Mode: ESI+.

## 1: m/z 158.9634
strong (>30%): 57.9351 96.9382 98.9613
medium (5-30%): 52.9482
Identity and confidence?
Likely inorganic or metal-containing ion.

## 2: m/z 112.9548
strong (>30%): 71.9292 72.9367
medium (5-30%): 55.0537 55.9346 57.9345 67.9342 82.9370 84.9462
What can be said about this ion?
Likely inorganic or metal-containing ion.

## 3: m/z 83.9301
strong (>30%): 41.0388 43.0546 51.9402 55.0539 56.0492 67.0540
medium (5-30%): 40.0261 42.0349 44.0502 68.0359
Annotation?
Unknown.

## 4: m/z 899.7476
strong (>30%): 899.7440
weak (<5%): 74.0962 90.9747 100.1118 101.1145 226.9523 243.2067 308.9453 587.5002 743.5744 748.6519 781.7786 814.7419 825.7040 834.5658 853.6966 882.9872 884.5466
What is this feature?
Low-mass fragments fit 100.1118 C6H14N+, 74.0962 C4H12N+.

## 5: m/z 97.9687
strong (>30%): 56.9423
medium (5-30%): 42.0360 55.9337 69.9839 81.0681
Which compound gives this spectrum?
Likely inorganic or metal-containing ion.

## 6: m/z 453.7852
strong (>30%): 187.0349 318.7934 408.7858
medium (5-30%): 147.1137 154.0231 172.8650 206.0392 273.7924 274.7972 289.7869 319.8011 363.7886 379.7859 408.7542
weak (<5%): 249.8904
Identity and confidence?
Likely inorganic or metal-containing ion.

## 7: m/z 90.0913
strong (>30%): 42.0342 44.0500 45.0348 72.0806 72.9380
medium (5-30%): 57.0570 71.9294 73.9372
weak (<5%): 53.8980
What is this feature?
Ion C4H12NO+, likely [M+H]+ of C4H11NO; structure open.

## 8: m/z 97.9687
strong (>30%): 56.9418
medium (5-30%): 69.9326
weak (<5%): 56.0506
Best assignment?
Likely inorganic or metal-containing ion.

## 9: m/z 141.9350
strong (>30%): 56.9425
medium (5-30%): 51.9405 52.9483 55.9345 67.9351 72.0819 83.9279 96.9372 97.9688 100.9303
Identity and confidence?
Likely inorganic or metal-containing ion.

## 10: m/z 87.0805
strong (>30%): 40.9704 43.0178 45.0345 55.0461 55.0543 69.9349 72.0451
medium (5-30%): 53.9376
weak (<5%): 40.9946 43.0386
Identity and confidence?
Ion formula C5H11O+; adduct and structure open. A better scan would help confirm this. Some main peaks are unassigned, so the spectrum may be mixed.

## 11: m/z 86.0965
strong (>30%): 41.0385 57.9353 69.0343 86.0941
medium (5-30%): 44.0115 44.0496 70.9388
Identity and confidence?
Best ion formula, uncertain: C5H12N+. A better scan would help confirm this. Some main peaks are unassigned, so the spectrum may be mixed.

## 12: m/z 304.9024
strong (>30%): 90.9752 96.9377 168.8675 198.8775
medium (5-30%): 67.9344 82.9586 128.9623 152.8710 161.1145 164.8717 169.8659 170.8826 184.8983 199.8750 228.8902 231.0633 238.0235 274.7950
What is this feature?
Likely inorganic or metal-containing ion.

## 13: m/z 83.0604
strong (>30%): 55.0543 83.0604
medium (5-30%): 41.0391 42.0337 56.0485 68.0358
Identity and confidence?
Ion C4H7N2+, likely [M+H]+ of C4H6N2; structure open.

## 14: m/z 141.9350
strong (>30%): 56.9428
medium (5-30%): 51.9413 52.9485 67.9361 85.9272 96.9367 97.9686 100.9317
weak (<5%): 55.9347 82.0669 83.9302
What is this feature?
Likely inorganic or metal-containing ion.

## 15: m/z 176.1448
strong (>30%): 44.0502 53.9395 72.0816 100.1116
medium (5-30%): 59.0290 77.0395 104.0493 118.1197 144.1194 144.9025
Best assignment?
Precursor loses CH4O to 144.1194. Low-mass fragments fit 104.0493 C7H6N+, 100.1116 C6H14N+.

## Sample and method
Organism or sample type: Homo sapiens
Instrument: 6545 Q-TOF LC/MS
Study: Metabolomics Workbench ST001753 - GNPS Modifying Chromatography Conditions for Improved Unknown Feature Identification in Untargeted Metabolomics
